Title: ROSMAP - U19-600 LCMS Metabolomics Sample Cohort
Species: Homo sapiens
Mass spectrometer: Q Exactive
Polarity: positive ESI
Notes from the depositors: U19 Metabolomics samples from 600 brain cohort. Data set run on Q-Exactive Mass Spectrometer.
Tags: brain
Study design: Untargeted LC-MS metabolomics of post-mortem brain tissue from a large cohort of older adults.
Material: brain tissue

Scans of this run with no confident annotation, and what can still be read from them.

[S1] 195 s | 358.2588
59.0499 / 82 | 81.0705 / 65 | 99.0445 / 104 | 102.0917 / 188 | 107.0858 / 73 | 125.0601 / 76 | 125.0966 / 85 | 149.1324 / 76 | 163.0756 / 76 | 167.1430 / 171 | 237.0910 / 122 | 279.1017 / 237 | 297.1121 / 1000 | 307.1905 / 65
Tentative composition C19H36NO5+. A better scan would help confirm this. Some main peaks are unassigned, so the spectrum may be mixed.

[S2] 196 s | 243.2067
71.0498 / 124 [C4H7O+] | 107.0858 / 154 [C8H11+] | 125.0963 / 338 [C8H13O+] | 133.1012 / 158 [C10H13+] | 135.1169 / 197 [C10H15+] | 143.1067 / 1000 [C8H15O2+] | 151.1119 / 131 [C10H15O+ (loss of C3H12N2O)] | 163.1118 / 131 | 169.0859 / 109 | 173.1324 / 113 | 181.1222 / 155 | 191.1429 / 215 | 198.1490 / 226 [C11H20NO2+ (loss of C2H7N)] | 209.1535 / 177
Tentative composition C13H27N2O2+. The call may need more than this one scan. Estimated probability 0.63.

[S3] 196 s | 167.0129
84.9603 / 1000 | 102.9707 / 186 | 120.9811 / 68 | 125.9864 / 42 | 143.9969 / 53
Likely inorganic or metal-containing ion. Estimated probability 0.80.

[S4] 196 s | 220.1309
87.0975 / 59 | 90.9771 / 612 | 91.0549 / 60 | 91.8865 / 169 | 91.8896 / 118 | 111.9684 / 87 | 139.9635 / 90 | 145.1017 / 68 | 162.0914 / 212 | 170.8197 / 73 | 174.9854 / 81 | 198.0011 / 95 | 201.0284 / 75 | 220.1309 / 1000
Likely inorganic or metal-containing ion. A better scan would help confirm this. Estimated probability 0.78.

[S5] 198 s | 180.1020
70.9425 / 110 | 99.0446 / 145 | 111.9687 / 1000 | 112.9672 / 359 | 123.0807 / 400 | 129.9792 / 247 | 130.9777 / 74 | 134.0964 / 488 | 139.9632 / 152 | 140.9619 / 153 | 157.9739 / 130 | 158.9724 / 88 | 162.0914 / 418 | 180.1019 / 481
Tentative composition C10H14NO2+. Some main peaks are unassigned, so the spectrum may be mixed.

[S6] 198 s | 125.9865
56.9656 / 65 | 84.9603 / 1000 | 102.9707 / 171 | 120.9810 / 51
Likely calcium adduct ion: CaC3H4NO2+. Estimated probability 0.65.

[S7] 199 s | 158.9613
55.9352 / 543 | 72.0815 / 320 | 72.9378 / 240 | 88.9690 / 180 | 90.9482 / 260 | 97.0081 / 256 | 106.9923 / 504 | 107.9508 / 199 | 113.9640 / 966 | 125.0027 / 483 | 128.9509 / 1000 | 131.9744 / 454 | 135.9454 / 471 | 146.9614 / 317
Likely inorganic or metal-containing ion. Estimated probability 0.80.

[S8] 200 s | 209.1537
93.0704 / 131 [C7H9+] | 99.0445 / 165 [C5H7O2+] | 99.0809 / 155 [C6H11O+] | 105.0339 / 532 [C7H5O+] | 107.0859 / 119 [C8H11+] | 109.0651 / 112 [C7H9O+] | 109.1016 / 166 [C8H13+] | 121.1015 / 102 [C9H13+ (loss of C4H8O2)] | 133.1013 / 99 [C10H13+ (loss of C3H8O2)] | 149.0598 / 1000 | 149.0961 / 102 [C10H13O+ (loss of C3H8O)] | 153.0910 / 145 [C9H13O2+ (loss of C4H8)] | 165.1275 / 868 [C11H17O+ (loss of C2H4O)] | 209.1536 / 368 [C13H21O2+ precursor]
Likely formula C13H20O2 ([M+H]+, ion C13H21O2+). Estimated probability 0.88.

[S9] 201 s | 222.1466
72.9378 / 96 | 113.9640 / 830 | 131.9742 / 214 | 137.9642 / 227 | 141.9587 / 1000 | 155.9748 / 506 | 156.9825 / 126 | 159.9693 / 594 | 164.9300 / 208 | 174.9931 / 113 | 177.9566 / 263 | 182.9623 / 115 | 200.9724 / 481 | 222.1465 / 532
Composition C11H21NNaO2+; not identified further. Another ion of the same compound would help confirm this. Some main peaks are unassigned, so the spectrum may be mixed.

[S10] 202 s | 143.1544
70.0133 / 100 | 72.0815 / 256 [C4H10N+ (loss of C4H9N)] | 79.0185 / 314 | 84.9603 / 445 | 85.0766 / 100 [C4H9N2+ (loss of C4H10)] | 88.0237 / 130 | 100.1125 / 631 [C6H14N+ (loss of C2H5N)] | 102.9707 / 86 | 103.9560 / 89 | 114.1154 / 1000 | 120.0238 / 171 | 121.9664 / 312 | 122.0194 / 71 | 143.1543 / 138 [C8H19N2+ precursor]
Likely formula C8H18N2 ([M+H]+, ion C8H19N2+). Estimated probability 0.74.

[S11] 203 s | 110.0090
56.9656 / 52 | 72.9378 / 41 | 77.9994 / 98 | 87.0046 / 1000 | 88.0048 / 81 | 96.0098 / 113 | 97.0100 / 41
Likely magnesium adduct ion: MgC3H4NO2+. Estimated probability 0.94.

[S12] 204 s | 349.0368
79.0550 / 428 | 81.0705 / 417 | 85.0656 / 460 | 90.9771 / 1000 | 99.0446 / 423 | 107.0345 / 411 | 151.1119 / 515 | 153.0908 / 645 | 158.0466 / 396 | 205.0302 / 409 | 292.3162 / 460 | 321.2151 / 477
Composition C12H14KN4O4S+; not identified further. Another ion of the same compound would help confirm this.

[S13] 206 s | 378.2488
55.0551 / 59 [C4H7+] | 59.0499 / 1000 [C3H7O+] | 83.0497 / 77 [C5H7O+] | 95.0861 / 47 [C7H11+] | 101.0601 / 137 [C5H9O2+] | 109.0649 / 55 [C7H9O+] | 123.0805 / 58 [C8H11O+] | 133.1017 / 52 [C10H13+] | 185.8345 / 43 | 311.2993 / 43 | 343.2126 / 48 [C18H31O6+ (loss of H2O + NH3)]
Likely formula C18H32O7 ([M+NH4]+, ion C18H36NO7+). Estimated probability 0.80.

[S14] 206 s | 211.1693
67.0549 / 131 [C5H7+] | 81.0705 / 246 [C6H9+] | 93.0704 / 142 [C7H9+] | 95.0860 / 300 [C7H11+] | 105.0339 / 594 | 107.0859 / 209 [C8H11+] | 109.1015 / 660 [C8H13+] | 119.0858 / 209 | 133.1012 / 178 [C10H13+ (loss of C3H10O2)] | 135.1169 / 634 [C10H15+ (loss of C3H8O2)] | 149.0598 / 1000 | 149.1326 / 177 [C11H17+ (loss of C2H6O2)] | 175.1482 / 184 [C13H19+ (loss of 2 H2O)] | 193.1588 / 140 [C13H21O+ (loss of H2O)]
Likely formula C13H22O2 ([M+H]+, ion C13H23O2+). Estimated probability 0.98.

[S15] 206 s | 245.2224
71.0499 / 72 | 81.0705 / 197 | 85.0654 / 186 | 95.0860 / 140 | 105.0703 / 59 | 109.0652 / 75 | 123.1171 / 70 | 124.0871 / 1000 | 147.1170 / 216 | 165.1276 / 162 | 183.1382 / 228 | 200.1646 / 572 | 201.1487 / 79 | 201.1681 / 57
Neutral losses: C2H7N to 200.1646. By mass alone: 123.1171 C9H15+, 95.0860 C7H11+, 85.0654 C5H9O+.

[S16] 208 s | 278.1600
80.9485 / 1000 | 81.0706 / 282 [C6H9+] | 90.9772 / 234 | 107.0859 / 314 [C8H11+] | 109.0653 / 718 [C7H9O+] | 109.1015 / 399 [C8H13+] | 127.1118 / 238 [C8H15O+] | 133.1012 / 464 [C10H13+] | 149.0233 / 708 [C8H5O3+] | 151.1119 / 402 [C10H15O+] | 164.9299 / 364 | 204.0435 / 236 | 215.1280 / 315 [C11H19O4+ (loss of CH5NO2)] | 219.0569 / 976
Tentative composition C12H24NO6+. The call may need more than this one scan. Estimated probability 0.67.

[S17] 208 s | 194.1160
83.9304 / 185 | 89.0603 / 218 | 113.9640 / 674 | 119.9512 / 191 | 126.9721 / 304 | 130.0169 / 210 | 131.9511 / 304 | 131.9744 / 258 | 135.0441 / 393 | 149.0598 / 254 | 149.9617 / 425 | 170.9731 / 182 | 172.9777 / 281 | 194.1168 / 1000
Likely inorganic or metal-containing ion. A better scan would help confirm this. Estimated probability 0.77.

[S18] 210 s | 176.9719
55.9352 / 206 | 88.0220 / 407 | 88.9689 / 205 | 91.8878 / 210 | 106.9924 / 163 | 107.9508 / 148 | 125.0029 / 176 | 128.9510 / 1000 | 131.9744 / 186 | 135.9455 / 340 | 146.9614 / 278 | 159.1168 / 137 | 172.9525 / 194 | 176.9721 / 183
Likely inorganic or metal-containing ion. Estimated probability 0.80.

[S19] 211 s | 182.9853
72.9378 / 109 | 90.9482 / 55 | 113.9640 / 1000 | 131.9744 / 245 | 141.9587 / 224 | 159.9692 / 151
Likely inorganic or metal-containing ion. Estimated probability 0.80.

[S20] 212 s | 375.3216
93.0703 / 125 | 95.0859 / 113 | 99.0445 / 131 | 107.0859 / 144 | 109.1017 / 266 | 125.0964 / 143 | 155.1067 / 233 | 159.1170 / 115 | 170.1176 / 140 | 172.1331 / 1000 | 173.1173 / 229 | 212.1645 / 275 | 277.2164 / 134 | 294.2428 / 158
Formula candidates: C20H43N2O4+ (81% of fragment height). Under C20H43N2O4+: main product ions: 294.2428 C18H32NO2+, 173.1173 C9H17O3+, 172.1331 C9H18NO2+, 170.1176 C9H16NO2+, 159.1170 C12H15+, 155.1067 C9H15O2+, 125.0964 C8H13O+, 109.1017 C8H13+, 107.0859 C8H11+, 99.0445 C5H7O2+, 95.0859 C7H11+, 93.0703 C7H9+.

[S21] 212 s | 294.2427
67.0550 / 276 [C5H7+] | 80.9484 / 301 | 90.9772 / 648 | 93.0704 / 266 [C7H9+] | 95.0860 / 302 [C7H11+] | 99.0810 / 203 [C6H11O+] | 107.0860 / 342 [C8H11+] | 121.1013 / 310 [C9H13+] | 125.0599 / 222 [C7H9O2+] | 135.1169 / 236 [C10H15+] | 163.1118 / 241 [C11H15O+] | 170.1173 / 202 [C9H16NO2+] | 209.1172 / 1000 | 277.2162 / 451 [C18H29O2+ (loss of NH3)]
Composition C18H32NO2+; not identified further. Estimated probability 0.97.

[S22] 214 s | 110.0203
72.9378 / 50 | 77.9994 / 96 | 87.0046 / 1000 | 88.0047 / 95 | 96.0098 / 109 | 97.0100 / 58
Likely magnesium adduct ion: MgC2H4N3O+. A better scan would help confirm this. Estimated probability 0.89.

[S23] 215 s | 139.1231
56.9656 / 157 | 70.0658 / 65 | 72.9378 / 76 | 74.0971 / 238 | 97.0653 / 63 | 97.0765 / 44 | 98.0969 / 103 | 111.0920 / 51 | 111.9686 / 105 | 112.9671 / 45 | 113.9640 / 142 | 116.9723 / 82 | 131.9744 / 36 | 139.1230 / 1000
Composition C8H15N2+; not identified further. A better scan would help confirm this.

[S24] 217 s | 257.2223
67.0550 / 180 [C5H7+] | 81.0705 / 270 [C6H9+] | 93.0705 / 215 [C7H9+] | 95.0861 / 88 [C7H11+] | 121.1017 / 106 [C9H13+] | 133.1016 / 101 [C10H13+] | 135.1169 / 156 [C10H15+] | 149.1325 / 514 [C11H17+] | 159.1168 / 287 | 177.1273 / 270 | 195.1381 / 463 | 196.1419 / 81 | 212.1646 / 1000 [C12H22NO2+ (loss of C2H7N)] | 213.1677 / 149
Tentative composition C14H29N2O2+. Another ion of the same compound would help confirm this. Estimated probability 0.82.

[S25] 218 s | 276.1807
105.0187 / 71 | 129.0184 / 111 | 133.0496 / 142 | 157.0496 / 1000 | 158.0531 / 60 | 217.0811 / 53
Tentative composition C13H26NO5+. A better scan would help confirm this. Some main peaks are unassigned, so the spectrum may be mixed.

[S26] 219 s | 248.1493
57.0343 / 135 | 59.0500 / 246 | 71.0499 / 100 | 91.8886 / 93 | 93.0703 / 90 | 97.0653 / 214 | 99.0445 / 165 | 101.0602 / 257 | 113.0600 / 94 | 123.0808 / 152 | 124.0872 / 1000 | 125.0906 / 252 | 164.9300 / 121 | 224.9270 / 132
By mass alone: 124.0872 C6H10N3+, 113.0600 C6H9O2+, 101.0602 C5H9O2+, 99.0445 C5H7O2+, 97.0653 C6H9O+.

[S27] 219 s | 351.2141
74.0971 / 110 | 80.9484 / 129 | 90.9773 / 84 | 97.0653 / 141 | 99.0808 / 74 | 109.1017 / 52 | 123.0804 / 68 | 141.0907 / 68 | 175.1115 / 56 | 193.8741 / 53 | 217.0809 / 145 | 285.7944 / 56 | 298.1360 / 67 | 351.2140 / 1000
Tentative composition C18H32NaO5+. Another ion of the same compound would help confirm this.

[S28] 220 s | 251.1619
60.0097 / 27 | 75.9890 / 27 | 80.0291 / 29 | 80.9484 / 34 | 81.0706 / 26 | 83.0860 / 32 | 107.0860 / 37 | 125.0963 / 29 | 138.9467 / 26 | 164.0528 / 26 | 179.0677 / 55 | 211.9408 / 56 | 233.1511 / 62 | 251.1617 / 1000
Tentative composition C13H24NaO3+. A better scan would help confirm this.

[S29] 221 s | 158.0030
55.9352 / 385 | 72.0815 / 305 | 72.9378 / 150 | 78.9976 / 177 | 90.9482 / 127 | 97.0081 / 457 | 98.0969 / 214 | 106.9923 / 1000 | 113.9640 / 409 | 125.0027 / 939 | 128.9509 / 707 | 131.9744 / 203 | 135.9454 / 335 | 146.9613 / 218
Unassigned.
